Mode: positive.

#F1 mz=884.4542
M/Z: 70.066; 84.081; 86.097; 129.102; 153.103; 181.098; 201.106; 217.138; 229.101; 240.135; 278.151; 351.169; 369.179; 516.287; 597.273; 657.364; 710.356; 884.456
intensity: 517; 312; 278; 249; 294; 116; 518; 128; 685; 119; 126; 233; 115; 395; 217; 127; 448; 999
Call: Ion formula probably C42H62N9O12+. This ion alone may not settle the call. It comes off at 481 s.

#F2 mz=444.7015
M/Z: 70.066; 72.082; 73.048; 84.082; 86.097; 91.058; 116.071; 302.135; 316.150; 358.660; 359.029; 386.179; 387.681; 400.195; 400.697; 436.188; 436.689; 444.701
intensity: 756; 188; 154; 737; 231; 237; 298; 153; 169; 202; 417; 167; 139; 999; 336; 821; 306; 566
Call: Low-mass fragments fit 116.071 C5H10NO2+, 86.097 C5H12N+, 84.082 C5H10N+. Possible markers: 86.097 (leucine or isoleucine immonium), 84.082 (lysine or pipecolate immonium). It comes off at 549 s.

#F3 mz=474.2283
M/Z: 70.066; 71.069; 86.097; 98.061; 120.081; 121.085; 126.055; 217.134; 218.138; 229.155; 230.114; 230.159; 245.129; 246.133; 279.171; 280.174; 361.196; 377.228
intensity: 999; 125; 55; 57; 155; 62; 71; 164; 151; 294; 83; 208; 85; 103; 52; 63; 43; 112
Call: Low-mass fragments fit 126.055 C6H8NO2+, 120.081 C8H10N+, 98.061 C5H8NO+. Possible markers: 120.081 (phenylalanine immonium). It comes off at 491 s.

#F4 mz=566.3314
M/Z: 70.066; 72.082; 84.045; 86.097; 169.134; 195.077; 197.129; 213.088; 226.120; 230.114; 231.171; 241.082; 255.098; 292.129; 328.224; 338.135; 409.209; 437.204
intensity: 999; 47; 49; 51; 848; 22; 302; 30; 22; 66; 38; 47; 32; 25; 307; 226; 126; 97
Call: Ion formula probably C26H44N7O7+. It comes off at 530 s.

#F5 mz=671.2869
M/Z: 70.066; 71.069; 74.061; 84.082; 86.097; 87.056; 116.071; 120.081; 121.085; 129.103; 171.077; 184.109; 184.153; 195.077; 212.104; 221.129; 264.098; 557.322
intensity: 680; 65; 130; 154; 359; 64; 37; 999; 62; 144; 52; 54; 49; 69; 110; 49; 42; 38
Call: Low-mass fragments fit 120.081 C8H10N+, 86.097 C5H12N+, 84.082 C5H10N+. Possible markers: 120.081 (phenylalanine immonium), 86.097 (leucine or isoleucine immonium), 84.082 (lysine or pipecolate immonium). It comes off at 487 s.

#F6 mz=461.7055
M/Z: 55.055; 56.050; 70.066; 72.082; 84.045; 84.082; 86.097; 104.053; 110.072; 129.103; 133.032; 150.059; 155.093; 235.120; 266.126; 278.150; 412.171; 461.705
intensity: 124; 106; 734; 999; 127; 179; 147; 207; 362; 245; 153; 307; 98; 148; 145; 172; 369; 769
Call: Low-mass fragments fit 129.103 C6H13N2O+, 110.072 C5H8N3+, 84.082 C5H10N+. Possible markers: 110.072 (histidine immonium), 84.082 (lysine or pipecolate immonium). It comes off at 510 s.

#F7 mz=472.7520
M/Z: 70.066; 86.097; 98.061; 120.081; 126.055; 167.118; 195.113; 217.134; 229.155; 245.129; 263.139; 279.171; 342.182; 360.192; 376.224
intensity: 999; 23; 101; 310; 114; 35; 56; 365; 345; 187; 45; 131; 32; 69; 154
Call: Low-mass fragments fit 126.055 C6H8NO2+, 120.081 C8H10N+, 70.066 C4H8N+. Possible markers: 120.081 (phenylalanine immonium), 70.066 (proline immonium). It comes off at 514 s.

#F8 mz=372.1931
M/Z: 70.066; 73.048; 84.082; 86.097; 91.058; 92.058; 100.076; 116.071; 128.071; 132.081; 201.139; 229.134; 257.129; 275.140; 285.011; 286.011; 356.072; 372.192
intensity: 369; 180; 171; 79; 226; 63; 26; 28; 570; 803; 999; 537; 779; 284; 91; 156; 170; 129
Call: Main product ions: 201.139 C13H17N2+, 132.081 C9H10N+. Ion C20H26N3O4+, likely [M+H]+ of C20H25N3O4; structure open. Likely class: Carboxylic acids and derivatives. It comes off at 542 s.
Chance of each structure for C20H25N3O4 [M+H]+: 10% O=C(O)C1CCCN1C(=O)C(Cc1ccccc1)N1CN2CCCC2C1=O (in silico); 90% something else

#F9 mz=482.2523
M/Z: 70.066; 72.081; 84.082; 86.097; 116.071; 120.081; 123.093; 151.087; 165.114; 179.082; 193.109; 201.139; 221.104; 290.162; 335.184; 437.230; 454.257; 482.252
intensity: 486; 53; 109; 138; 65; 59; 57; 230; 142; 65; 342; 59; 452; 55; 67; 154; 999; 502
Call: Losses from the precursor: CO to 454.257, CH3NO to 437.230. Low-mass fragments fit 165.114 C8H13N4+, 151.087 C8H11N2O+, 86.097 C5H12N+. It comes off at 528 s.

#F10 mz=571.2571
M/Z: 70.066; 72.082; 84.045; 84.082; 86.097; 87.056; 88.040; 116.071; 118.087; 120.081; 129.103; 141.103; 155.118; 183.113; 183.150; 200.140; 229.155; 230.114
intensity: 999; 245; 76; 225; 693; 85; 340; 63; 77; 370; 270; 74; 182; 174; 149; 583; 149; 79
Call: Low-mass fragments fit 120.081 C8H10N+, 88.040 C3H6NO2+, 86.097 C5H12N+. Possible markers: 120.081 (phenylalanine immonium), 86.097 (leucine or isoleucine immonium). It comes off at 546 s.

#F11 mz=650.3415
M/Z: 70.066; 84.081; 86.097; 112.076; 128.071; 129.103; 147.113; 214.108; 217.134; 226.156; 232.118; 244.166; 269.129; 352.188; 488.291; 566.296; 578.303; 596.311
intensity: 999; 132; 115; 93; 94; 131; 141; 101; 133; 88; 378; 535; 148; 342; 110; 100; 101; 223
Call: Losses from the precursor: 3 H2O to 596.311. Low-mass fragments fit 147.113 C6H15N2O2+, 129.103 C6H13N2O+, 84.081 C5H10N+. It comes off at 489 s.

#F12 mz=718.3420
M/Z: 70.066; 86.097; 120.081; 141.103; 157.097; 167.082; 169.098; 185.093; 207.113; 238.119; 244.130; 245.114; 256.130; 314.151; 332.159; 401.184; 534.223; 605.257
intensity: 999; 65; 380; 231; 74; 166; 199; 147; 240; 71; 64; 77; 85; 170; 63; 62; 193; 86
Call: Low-mass fragments fit 169.098 C8H13N2O2+, 141.103 C7H13N2O+, 120.081 C8H10N+. Possible markers: 120.081 (phenylalanine immonium). It comes off at 539 s.

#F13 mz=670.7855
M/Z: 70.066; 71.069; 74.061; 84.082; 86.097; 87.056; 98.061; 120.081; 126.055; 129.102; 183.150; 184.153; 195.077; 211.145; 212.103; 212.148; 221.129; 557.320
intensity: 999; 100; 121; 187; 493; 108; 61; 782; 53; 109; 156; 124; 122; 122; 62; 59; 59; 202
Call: Low-mass fragments fit 120.081 C8H10N+, 86.097 C5H12N+, 84.082 C5H10N+. Possible markers: 120.081 (phenylalanine immonium), 86.097 (leucine or isoleucine immonium), 84.082 (lysine or pipecolate immonium). It comes off at 487 s.

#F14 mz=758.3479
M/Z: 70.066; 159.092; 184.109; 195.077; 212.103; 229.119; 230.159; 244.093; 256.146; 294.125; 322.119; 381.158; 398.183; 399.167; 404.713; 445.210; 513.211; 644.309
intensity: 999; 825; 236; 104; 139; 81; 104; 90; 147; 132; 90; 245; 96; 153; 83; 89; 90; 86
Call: Ion C34H48N9O11+, likely [M+H]+ of C34H47N9O11; structure open. Likely class: Polypeptides. A better scan would help confirm this. It comes off at 490 s.

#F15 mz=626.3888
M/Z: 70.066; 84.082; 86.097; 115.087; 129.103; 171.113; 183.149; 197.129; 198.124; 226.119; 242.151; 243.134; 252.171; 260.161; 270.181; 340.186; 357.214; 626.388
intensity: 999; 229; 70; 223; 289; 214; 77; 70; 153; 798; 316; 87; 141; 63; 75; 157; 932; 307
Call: Low-mass fragments fit 129.103 C6H13N2O+, 115.087 C5H11N2O+, 84.082 C5H10N+. Possible markers: 84.082 (lysine or pipecolate immonium). It comes off at 477 s.

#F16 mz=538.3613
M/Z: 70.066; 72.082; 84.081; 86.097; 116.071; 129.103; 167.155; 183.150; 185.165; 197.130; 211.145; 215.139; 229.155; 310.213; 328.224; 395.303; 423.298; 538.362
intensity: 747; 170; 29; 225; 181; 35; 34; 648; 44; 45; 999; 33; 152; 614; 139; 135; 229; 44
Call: Fragments: 211.145 C11H19N2O2+, 70.066 C4H8N+. Tentatively CCC(C)C(NC(=O)C1CCCN1C(=O)C(CC(C)C)NC(=O)C(N)C(C)C)C(=O)N1CCCC1C(=O)O or a related isomer (C27H47N5O6, [M+H]+). Likely class: Polypeptides. It comes off at 553 s.

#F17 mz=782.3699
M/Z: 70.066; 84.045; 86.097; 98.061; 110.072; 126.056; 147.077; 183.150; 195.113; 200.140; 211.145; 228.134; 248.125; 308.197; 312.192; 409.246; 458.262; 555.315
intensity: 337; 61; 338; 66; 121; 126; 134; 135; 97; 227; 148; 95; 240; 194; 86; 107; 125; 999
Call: Losses from the precursor: C12H20O10 to 458.262. Low-mass fragments fit 147.077 C5H11N2O3+, 126.056 C6H8NO2+, 86.097 C5H12N+. Possible markers: 86.097 (leucine or isoleucine immonium). It comes off at 482 s.

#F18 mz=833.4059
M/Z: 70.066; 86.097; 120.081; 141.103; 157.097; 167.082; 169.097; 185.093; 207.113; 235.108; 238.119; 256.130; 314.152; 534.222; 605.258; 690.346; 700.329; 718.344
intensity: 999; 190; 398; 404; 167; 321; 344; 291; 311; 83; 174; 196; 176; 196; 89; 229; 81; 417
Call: Low-mass fragments fit 169.097 C8H13N2O2+, 141.103 C7H13N2O+, 120.081 C8H10N+. Possible markers: 120.081 (phenylalanine immonium). It comes off at 548 s.

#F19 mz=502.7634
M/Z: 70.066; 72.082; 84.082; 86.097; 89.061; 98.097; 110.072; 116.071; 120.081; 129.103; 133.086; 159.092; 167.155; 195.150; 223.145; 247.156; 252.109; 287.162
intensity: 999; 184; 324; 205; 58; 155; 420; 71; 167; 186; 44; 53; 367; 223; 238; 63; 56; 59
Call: Low-mass fragments fit 167.155 C10H19N2+, 110.072 C5H8N3+, 84.082 C5H10N+. Possible markers: 110.072 (histidine immonium), 84.082 (lysine or pipecolate immonium). It comes off at 478 s.

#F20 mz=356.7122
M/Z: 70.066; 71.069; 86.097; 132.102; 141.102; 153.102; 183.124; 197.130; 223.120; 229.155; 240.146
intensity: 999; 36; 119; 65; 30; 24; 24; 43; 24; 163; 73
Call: Low-mass fragments fit 132.102 C6H14NO2+, 86.097 C5H12N+. It comes off at 550 s.

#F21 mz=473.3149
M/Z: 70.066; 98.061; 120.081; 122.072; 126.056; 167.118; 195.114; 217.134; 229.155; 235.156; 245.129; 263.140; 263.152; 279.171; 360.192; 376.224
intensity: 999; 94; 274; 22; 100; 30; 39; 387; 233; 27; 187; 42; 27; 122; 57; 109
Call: Low-mass fragments fit 126.056 C6H8NO2+, 120.081 C8H10N+, 98.061 C5H8NO+. Possible markers: 120.081 (phenylalanine immonium). It comes off at 525 s.

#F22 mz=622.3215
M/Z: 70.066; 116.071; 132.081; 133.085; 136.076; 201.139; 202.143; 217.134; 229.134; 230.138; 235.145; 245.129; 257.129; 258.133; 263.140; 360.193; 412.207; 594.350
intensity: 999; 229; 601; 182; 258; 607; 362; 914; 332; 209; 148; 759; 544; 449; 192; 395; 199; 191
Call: Fragment formulas: 245.129 C14H17N2O2+, 217.134 C13H17N2O+, 201.139 C13H17N2+, 70.066 C4H8N+. Ion formula probably C28H44N7O9+. It comes off at 559 s.

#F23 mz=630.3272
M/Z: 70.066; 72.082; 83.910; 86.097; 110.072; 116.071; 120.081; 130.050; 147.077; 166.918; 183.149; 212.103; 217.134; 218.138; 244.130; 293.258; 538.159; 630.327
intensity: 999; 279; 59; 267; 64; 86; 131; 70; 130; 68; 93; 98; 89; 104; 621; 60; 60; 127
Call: Low-mass fragments fit 147.077 C5H11N2O3+, 120.081 C8H10N+, 86.097 C5H12N+. Possible markers: 86.097 (leucine or isoleucine immonium). It comes off at 531 s.

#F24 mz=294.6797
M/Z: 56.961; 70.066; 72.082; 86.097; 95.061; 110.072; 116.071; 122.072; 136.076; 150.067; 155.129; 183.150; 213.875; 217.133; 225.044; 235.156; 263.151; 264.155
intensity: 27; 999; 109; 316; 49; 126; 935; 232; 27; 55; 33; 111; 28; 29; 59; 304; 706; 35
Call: Low-mass fragments fit 86.097 C5H12N+. Possible markers: 86.097 (leucine or isoleucine immonium). It comes off at 507 s.

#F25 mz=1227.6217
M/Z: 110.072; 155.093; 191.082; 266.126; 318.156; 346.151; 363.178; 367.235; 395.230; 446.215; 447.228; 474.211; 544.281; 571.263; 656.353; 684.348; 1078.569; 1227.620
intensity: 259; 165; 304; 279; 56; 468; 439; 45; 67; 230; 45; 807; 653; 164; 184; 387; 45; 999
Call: Low-mass fragments fit 155.093 C6H11N4O+, 110.072 C5H8N3+. Possible markers: 110.072 (histidine immonium). It comes off at 518 s.

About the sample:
Organism or sample type: Bacillus simplex
Mass spectrometer: Q Exactive
Preparation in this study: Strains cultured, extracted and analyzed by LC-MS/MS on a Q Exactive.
Strain: TAGEM15-70-B13
Dataset: Tiny Earth JGI strains Batch 1
